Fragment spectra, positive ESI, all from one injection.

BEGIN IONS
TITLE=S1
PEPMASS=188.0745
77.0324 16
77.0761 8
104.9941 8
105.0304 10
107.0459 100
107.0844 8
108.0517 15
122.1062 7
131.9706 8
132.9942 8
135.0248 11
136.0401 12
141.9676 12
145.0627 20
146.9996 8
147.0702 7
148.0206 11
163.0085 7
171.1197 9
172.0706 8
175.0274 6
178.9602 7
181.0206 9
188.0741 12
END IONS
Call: Low-mass fragments fit 107.0844 C8H11+. Formula: undetermined. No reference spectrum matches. Observed at 5.2 min.

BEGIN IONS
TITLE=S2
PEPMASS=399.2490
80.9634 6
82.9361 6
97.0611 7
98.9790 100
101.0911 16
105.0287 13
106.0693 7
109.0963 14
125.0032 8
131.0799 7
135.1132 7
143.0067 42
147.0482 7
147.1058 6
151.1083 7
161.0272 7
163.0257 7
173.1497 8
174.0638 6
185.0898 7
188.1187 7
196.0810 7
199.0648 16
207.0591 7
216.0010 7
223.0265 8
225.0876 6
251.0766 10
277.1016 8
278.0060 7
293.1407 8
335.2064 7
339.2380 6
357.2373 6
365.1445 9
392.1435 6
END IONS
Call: Ion formula probably C18H40O7P+. Some main peaks are unassigned, so the spectrum may be mixed. Observed at 7.0 min.

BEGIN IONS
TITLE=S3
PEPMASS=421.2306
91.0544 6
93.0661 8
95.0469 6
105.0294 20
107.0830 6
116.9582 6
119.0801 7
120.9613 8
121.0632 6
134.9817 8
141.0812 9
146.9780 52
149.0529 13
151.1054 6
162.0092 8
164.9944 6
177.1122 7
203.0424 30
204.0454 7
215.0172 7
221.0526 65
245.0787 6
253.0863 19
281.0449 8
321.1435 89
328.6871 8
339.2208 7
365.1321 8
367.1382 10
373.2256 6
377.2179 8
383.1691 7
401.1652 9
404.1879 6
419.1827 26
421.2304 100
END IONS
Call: Tentatively Tri(butoxyethyl)phosphate, CCCCOCCOP(=O)(OCCOCCCC)OCCOCCCC (C18H39O7P, [M+Na]+). Observed at 7.0 min.

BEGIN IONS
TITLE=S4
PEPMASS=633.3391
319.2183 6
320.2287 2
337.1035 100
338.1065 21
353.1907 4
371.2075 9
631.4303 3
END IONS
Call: Ion formula probably C36H50NaO8+. (p = 0.67). Observed at 7.5 min.

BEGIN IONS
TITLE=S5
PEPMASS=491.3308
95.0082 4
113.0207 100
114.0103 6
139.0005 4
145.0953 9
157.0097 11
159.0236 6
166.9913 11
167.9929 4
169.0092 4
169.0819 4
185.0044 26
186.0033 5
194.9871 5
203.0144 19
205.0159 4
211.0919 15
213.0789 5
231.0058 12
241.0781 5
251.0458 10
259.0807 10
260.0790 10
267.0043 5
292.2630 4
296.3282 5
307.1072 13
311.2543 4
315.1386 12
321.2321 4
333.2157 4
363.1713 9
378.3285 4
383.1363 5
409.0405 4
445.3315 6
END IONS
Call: Ion formula probably C24H47N2O8+. This ion alone may not settle the call. Some main peaks are unassigned, so the spectrum may be mixed. Observed at 8.3 min.

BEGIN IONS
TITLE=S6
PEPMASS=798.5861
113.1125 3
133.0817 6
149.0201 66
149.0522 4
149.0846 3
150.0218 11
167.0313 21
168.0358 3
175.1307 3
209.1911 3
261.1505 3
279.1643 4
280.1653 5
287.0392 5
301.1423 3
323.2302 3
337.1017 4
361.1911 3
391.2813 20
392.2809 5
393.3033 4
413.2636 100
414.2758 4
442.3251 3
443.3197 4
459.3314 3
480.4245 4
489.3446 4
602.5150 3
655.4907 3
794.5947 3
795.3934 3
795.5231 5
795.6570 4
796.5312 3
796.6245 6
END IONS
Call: Composition C48H80NO8+; not identified further. This ion alone may not settle the call. Some main peaks are unassigned, so the spectrum may be mixed. Observed at 9.7 min.

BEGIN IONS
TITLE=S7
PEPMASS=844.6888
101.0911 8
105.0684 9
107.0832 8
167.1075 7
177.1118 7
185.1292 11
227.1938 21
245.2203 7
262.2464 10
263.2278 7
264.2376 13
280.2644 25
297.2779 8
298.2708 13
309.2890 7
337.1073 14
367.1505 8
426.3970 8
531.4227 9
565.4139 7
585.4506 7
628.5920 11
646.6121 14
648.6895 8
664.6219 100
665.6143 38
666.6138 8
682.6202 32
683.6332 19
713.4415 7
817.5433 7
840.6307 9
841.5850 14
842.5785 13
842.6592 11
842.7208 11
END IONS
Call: Composition C48H94NO10+; not identified further. This scan alone may not settle the call. Observed at 11.1 min.

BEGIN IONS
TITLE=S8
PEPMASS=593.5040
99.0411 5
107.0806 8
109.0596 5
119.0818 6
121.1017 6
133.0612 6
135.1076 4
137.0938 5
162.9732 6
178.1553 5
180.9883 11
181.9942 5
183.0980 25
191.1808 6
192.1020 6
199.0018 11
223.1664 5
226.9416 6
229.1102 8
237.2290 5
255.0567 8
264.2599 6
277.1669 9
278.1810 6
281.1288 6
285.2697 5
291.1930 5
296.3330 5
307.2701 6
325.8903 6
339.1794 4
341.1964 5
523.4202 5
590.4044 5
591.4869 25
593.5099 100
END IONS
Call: Low-mass fragments fit 121.1017 C9H13+, 107.0806 C3H11N2O2+. Formula: undetermined. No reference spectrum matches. Observed at 11.2 min.

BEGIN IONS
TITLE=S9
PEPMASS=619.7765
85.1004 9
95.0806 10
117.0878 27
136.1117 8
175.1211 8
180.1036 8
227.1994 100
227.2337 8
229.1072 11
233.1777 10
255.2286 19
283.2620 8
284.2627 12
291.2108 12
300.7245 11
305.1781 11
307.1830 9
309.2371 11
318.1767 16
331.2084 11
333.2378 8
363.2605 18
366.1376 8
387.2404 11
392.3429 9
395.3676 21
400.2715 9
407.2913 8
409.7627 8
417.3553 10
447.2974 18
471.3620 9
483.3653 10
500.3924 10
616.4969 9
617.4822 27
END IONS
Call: Low-mass fragments fit 136.1117 C9H14N+, 85.1004 C6H13+. Formula: undetermined. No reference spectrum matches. Observed at 11.2 min.

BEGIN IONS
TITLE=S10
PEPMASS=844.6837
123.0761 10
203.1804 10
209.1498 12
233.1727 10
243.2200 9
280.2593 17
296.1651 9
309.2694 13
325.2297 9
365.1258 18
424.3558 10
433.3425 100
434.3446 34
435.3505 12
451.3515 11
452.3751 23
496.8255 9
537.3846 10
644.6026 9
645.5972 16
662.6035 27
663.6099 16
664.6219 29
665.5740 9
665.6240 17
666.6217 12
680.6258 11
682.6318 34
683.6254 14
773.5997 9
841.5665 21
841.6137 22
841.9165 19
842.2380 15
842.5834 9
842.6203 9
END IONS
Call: Ion formula probably C48H94NO10+. Observed at 11.8 min.

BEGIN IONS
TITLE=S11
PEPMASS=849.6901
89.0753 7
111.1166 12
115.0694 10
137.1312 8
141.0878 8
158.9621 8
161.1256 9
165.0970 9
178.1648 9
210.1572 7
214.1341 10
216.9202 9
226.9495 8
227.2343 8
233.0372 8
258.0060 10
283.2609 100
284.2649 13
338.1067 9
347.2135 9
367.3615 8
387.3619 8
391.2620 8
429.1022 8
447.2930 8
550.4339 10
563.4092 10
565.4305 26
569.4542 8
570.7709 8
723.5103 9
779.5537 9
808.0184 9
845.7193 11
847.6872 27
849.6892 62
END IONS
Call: Low-mass fragments fit 137.1312 C10H17+, 111.1166 C8H15+. Formula: undetermined. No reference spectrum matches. Observed at 12.9 min.

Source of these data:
Sample origin: Homo sapiens
Acquired on: maXis
Study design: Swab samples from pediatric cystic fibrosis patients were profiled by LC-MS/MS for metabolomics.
Method: maXis LC-MS/MS
Clinical group: pediatric cystic fibrosis
Dataset: Pediatric CF samples
